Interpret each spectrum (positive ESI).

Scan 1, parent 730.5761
>33%:
184.072 [C5H15NO4P+]; 589.559 [C39H73O3+ (loss of C2H8NO4P)]; 415.186; 730.580 [precursor]; 591.563; 172.114
8-33%:
590.553; 592.573; 727.546; 205.193 [C15H25+]; 417.187; 416.192; 589.503; 308.296 [C20H38NO+]; 116.051; 335.227; 570.868; 145.992
Best ion formula, uncertain: C41H81NO7P+. Likely class: Glycerophospholipids. Elutes at 759 s.

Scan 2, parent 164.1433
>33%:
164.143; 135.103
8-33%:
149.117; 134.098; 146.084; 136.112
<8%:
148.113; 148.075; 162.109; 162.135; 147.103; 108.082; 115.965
Ion formula C11H18N+; adduct and structure open. A better scan would help confirm this. Elutes at 757 s.

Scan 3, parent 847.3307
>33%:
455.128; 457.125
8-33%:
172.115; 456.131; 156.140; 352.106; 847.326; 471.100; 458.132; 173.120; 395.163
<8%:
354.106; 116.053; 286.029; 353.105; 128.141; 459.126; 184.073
Small ions: 156.140 C9H18NO+, 128.141 C8H18N+. Elutes at 758 s.

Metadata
Species: Lactobacillus fermentum
MS platform: maXis
Material: biofilm extract
Project: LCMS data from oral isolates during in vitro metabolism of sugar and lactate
Keywords: oral bacteria
Repository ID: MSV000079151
